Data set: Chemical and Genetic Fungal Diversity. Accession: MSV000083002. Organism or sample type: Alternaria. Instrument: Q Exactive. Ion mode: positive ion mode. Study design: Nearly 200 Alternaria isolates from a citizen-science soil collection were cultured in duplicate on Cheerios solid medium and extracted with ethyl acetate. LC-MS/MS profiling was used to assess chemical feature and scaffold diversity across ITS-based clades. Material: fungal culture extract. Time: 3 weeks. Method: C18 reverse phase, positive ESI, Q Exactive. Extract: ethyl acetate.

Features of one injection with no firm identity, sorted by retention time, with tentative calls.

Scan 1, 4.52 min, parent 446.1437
strong, > 33 % | 301.0701 [C16H13O6+ (loss of C6H11NO3)]
medium, 8–33 % | 283.0595 [C16H11O5+ (loss of C6H13NO4)], 302.0734, 428.1332 [C22H22NO8+ (loss of H2O)]
weak, ≤ 8 % | 273.0756 [C15H13O5+ (loss of C7H11NO4)]
-> Tentative composition C22H24NO9+.

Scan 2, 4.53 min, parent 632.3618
strong, > 33 % | 632.3613 [C30H51N5NaO8+ (precursor)]
medium, 8–33 % | 244.0965 [C14H14NO3+], 272.0913 [C15H14NO4+], 300.0861, 318.0966
weak, ≤ 8 % | 84.0806 [C5H10N+], 240.0649 [C14H10NO3+], 273.0728 [C13H14NaO5+], 418.1484, 604.3674 [C29H51N5NaO7+ (loss of CO)]
-> [M+Na]+ of C30H51N5O8; a weak lead is Destruxin C, CCC(C)C1NC(=O)C2CCCN2C(=O)C(CC(C)CO)OC(=O)CCNC(=O)C(C)N(C)C(=O)C(C(C)C)N(C)C1=O or something close to it.
Chance of each structure for C30H51N5O8 [M+Na]+: Destruxin C, CCC(C)C1NC(=O)C2CCCN2C(=O)C(CC(C)CO)OC(=O)CCNC(=O)C(C)N(C)C(=O)C(C(C)C)N(C)C1=O: 15%; Hydroxydestruxin B, CCC(C)C1NC(=O)C2CCCN2C(=O)C(CC(C)(C)O)OC(=O)CCNC(=O)C(C)N(C)C(=O)C(C(C)C)N(C)C1=O: 7%; CCCOCC1OC(=O)CCNC(=O)C(C)N(C)C(=O)C(C(C)C)N(C)C(=O)C(C(C)CC)NC(=O)C2CCCN2C1=O: 5%; something else: 73%

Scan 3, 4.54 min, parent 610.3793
strong, > 33 % | 58.0654 [C3H8N+], 86.0963 [C5H12N+], 114.0548 [C5H8NO2+], 202.1072 [C9H16NO4+], 210.1121 [C11H16NO3+], 287.1598 [C13H23N2O5+], 384.2105, 469.3014 [C23H41N4O6+ (loss of C7H11NO2)], 497.2955 [C24H41N4O7+ (loss of C6H11NO)], 610.3796 [C30H52N5O8+ (precursor)]
-> [M+H]+ of C30H51N5O8; a weak lead is Hydroxydestruxin B, CCC(C)C1NC(=O)C2CCCN2C(=O)C(CC(C)(C)O)OC(=O)CCNC(=O)C(C)N(C)C(=O)C(C(C)C)N(C)C1=O or something close to it.
Chance of each structure for C30H51N5O8 [M+H]+: Hydroxydestruxin B, CCC(C)C1NC(=O)C2CCCN2C(=O)C(CC(C)(C)O)OC(=O)CCNC(=O)C(C)N(C)C(=O)C(C(C)C)N(C)C1=O: 26%; something else: 74%
